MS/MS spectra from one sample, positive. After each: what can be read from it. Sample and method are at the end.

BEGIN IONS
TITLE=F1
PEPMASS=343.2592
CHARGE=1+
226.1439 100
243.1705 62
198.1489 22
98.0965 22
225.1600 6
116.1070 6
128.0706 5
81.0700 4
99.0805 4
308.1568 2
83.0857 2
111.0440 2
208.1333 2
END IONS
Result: Ion formula probably C18H35N2O4+. Retention time: 383 s.
Peak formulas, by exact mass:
- 98.0965: C6H12N+
- 116.1070: C6H14NO+
- 128.0706: C6H10NO2+
- 198.1489: C11H20NO2+
- 225.1600: C12H21N2O2+
- 226.1439: C12H20NO3+
- 243.1705: C12H23N2O3+

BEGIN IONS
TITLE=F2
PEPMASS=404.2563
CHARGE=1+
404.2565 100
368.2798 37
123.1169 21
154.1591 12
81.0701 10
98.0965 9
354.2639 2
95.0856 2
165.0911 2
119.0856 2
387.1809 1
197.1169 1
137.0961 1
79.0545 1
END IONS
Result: Precursor loses HCl to 368.2798. Fragments with one fitting formula: 154.1591 C10H20N+, 123.1169 C9H15+, 98.0965 C6H12N+, 95.0856 C7H11+, 81.0701 C6H9+. Retention time: 442 s.

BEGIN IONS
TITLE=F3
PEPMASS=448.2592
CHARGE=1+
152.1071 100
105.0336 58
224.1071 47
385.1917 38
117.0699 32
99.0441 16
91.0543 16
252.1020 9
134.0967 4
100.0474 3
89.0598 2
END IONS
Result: Ion formula probably C27H34N3O3+. Retention time: 524 s.
Peak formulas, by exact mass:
- 91.0543: C7H7+
- 99.0441: C5H7O2+
- 105.0336: C7H5O+
- 117.0699: C9H9+
- 134.0967: C9H12N+
- 152.1071: C9H14NO+
- 224.1071: C15H14NO+
- 252.1020: C16H14NO2+
- 385.1917: C25H25N2O2+ (C2H9NO lost)

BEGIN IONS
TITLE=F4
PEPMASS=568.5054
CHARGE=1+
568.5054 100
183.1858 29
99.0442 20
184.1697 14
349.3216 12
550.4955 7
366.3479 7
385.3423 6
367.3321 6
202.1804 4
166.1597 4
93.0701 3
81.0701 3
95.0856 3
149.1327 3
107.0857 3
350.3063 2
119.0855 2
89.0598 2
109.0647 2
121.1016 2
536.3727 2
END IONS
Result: Precursor loses H2O to 550.4955. Fragments with one fitting formula: 149.1327 C11H17+, 121.1016 C9H13+, 119.0855 C9H11+, 109.0647 C7H9O+, 107.0857 C8H11+, 99.0442 C5H7O2+, 95.0856 C7H11+, 93.0701 C7H9+, 89.0598 C4H9O2+, 81.0701 C6H9+. Tentative formulas, best first: C33H66N3O4+, score 0.45. Retention time: 526 s.

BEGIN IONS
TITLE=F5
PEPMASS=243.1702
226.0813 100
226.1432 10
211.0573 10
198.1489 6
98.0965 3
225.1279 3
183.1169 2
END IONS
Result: Composition C12H23N2O3+; not identified further. A better scan would help confirm this. Much of the strong signal is not assigned to this ion. Retention time: 558 s.

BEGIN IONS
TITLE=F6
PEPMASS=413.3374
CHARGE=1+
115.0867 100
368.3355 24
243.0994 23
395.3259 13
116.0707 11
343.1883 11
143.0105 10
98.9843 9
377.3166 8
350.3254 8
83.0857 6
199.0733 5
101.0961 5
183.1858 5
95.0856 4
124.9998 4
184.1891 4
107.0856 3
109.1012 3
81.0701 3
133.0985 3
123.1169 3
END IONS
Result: Likely formula C23H44N2O4 ([M+H]+, ion C23H45N2O4+). Likely class: Carboxylic acids and derivatives. Retention time: 570 s.
Peak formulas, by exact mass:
- 83.0857: C6H11+
- 95.0856: C7H11+
- 101.0961: C6H13O+
- 115.0867: C5H11N2O+
- 116.0707: C5H10NO2+
- 183.1858: C11H23N2+
- 377.3166: C23H41N2O2+ (2 H2O lost)

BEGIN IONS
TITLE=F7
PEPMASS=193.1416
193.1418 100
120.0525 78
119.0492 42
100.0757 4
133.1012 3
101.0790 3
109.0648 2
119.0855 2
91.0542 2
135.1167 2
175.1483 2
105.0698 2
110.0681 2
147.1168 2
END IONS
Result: Composition C12H18NO+; not identified further. The selected precursor is its M+1 isotope peak. Retention time: 574 s.

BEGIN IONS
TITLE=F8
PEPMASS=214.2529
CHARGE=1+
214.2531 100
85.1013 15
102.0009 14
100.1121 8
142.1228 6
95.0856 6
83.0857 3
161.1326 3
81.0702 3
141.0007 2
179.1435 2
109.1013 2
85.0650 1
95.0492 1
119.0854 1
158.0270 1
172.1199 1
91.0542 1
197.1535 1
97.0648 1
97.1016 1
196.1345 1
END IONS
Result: Likely formula C14H31N ([M+H]+, ion C14H32N+). Retention time: 574 s.

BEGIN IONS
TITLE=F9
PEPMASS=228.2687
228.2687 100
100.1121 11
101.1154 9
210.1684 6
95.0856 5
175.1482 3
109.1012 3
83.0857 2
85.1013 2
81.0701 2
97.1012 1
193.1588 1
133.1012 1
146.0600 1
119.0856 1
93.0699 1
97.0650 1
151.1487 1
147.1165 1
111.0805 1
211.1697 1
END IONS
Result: Ion formula probably C15H34N+. A better scan would help confirm this. Retention time: 580 s.

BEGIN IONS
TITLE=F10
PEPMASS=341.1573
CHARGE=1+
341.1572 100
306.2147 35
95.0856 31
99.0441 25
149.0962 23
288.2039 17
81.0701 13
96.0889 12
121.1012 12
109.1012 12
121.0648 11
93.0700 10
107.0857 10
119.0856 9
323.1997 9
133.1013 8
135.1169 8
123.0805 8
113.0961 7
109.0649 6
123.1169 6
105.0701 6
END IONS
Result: Likely formula C15H26O7 ([M+Na]+, ion C15H26NaO7+). Likely class: Carboxylic acids and derivatives. Another ion of the same compound would help confirm this. Retention time: 591 s.
Peak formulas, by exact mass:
- 81.0701: C6H9+
- 93.0700: C7H9+
- 95.0856: C7H11+
- 99.0441: C5H7O2+
- 105.0701: C8H9+
- 107.0857: C8H11+
- 109.0649: C7H9O+
- 109.1012: C8H13+
- 113.0961: C7H13O+
- 119.0856: C9H11+
- 121.0648: C8H9O+
- 121.1012: C9H13+
- 123.0805: C8H11O+
- 123.1169: C9H15+
- 133.1013: C10H13+
- 135.1169: C10H15+
- 149.0962: C10H13O+
- 341.1572: precursor

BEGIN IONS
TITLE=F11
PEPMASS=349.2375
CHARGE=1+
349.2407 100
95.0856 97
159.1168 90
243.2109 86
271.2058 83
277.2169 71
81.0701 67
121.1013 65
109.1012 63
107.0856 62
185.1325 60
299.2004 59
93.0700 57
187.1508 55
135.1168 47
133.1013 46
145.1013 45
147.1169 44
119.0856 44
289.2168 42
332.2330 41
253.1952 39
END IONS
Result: Precursor loses C2H4O2 to 289.2168. Fragments with one fitting formula: 159.1168 C12H15+, 147.1169 C11H15+, 145.1013 C11H13+, 135.1168 C10H15+, 133.1013 C10H13+, 121.1013 C9H13+, 119.0856 C9H11+, 109.1012 C8H13+, 107.0856 C8H11+, 95.0856 C7H11+, 93.0700 C7H9+, 81.0701 C6H9+. Retention time: 611 s.

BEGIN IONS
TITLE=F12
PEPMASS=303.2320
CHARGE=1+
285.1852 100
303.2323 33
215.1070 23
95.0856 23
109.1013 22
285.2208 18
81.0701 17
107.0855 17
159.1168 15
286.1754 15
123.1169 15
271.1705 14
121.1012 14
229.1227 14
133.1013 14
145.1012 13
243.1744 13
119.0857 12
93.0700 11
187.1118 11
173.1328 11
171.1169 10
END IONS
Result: Composition C20H31O2+; not identified further. Retention time: 622 s.
Peak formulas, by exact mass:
- 81.0701: C6H9+
- 93.0700: C7H9+
- 95.0856: C7H11+
- 107.0855: C8H11+
- 109.1013: C8H13+
- 119.0857: C9H11+
- 121.1012: C9H13+
- 123.1169: C9H15+
- 133.1013: C10H13+
- 145.1012: C11H13+
- 159.1168: C12H15+
- 171.1169: C13H15+
- 173.1328: C13H17+
- 187.1118: C13H15O+
- 243.1744: C17H23O+ (C3H8O lost)
- 285.2208: C20H29O+ (H2O lost)
- 303.2323: precursor

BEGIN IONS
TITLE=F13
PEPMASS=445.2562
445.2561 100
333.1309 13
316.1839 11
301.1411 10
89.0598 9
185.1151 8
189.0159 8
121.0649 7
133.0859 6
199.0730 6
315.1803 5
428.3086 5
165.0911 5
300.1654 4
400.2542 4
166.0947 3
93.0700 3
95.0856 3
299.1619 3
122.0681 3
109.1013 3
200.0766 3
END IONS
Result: Likely formula C24H38O6 ([M+Na]+, ion C24H38NaO6+). Retention time: 632 s.
Peak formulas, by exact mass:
- 93.0700: C7H9+
- 95.0856: C7H11+
- 109.1013: C8H13+
- 121.0649: C8H9O+
- 165.0911: C10H13O2+
- 185.1151: C8H18NaO3+
- 189.0159: C8H6NaO4+
- 199.0730: C11H12NaO2+
- 299.1619: C17H24NaO3+
- 301.1411: C16H22NaO4+
- 315.1803: C16H27O6+
- 333.1309: C16H22NaO6+
- 445.2561: precursor

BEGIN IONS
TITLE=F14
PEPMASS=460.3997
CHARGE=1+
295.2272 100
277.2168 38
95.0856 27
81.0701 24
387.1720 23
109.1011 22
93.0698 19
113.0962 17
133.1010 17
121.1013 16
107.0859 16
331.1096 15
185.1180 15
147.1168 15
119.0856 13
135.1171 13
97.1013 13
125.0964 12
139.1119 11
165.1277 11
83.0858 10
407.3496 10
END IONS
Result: Ion formula probably C26H54NO5+. Another ion of the same compound would help confirm this. Retention time: 677 s.
Peak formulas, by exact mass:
- 81.0701: C6H9+
- 83.0858: C6H11+
- 93.0698: C7H9+
- 95.0856: C7H11+
- 97.1013: C7H13+
- 107.0859: C8H11+
- 109.1011: C8H13+
- 113.0962: C7H13O+
- 119.0856: C9H11+
- 121.1013: C9H13+
- 125.0964: C8H13O+
- 133.1010: C10H13+
- 135.1171: C10H15+
- 139.1119: C9H15O+
- 147.1168: C11H15+
- 165.1277: C11H17O+
- 185.1180: C10H17O3+

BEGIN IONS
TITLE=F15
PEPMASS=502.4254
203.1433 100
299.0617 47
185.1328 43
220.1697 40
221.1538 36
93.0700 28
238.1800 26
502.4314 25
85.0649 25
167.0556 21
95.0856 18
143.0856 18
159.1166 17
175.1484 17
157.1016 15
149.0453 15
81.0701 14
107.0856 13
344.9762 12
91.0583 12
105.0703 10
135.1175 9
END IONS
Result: Likely formula C32H55NO3 ([M+H]+, ion C32H56NO3+). Retention time: 739 s.
Peak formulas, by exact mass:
- 81.0701: C6H9+
- 85.0649: C5H9O+
- 93.0700: C7H9+
- 95.0856: C7H11+
- 105.0703: C8H9+
- 107.0856: C8H11+
- 135.1175: C10H15+
- 143.0856: C11H11+
- 157.1016: C12H13+
- 159.1166: C12H15+
- 175.1484: C13H19+
- 185.1328: C14H17+
- 203.1433: C14H19O+
- 220.1697: C14H22NO+
- 221.1538: C14H21O2+
- 238.1800: C14H24NO2+
- 502.4314: precursor

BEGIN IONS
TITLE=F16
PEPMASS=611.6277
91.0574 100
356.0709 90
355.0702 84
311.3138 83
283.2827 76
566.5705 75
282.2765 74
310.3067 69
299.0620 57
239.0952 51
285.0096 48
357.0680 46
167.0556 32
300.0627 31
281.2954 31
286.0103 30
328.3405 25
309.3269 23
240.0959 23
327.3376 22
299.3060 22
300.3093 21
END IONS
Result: Precursor loses C2H7N to 566.5705. Retention time: 760 s.

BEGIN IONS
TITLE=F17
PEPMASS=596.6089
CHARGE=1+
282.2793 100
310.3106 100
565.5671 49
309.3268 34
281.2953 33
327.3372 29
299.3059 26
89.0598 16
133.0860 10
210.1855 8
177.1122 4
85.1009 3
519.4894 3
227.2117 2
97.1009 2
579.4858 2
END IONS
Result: Ion formula probably C37H78N3O2+. Retention time: 765 s.
Peak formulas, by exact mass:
- 210.1855: C13H24NO+
- 281.2953: C18H37N2+
- 282.2793: C18H36NO+
- 299.3059: C18H39N2O+
- 309.3268: C20H41N2+
- 310.3106: C20H40NO+
- 327.3372: C20H43N2O+
- 565.5671: C36H73N2O2+ (CH5N lost)
Structure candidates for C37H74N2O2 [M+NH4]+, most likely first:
- N-[2-(heptadecanoylamino)ethyl]octadecanamide, CCCCCCCCCCCCCCCCCC(=O)NCCNC(=O)CCCCCCCCCCCCCCCC (50%)
- not listed (50%)

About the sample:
Source given for the study: environmental samples
Instrument: Q Exactive
Study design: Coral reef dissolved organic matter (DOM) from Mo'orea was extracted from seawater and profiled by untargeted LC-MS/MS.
Method: Q Exactive LC-MS/MS, PPL extract
Material: seawater DOM (PPL extract)
Setting: coral reef, Mo'orea
Dataset: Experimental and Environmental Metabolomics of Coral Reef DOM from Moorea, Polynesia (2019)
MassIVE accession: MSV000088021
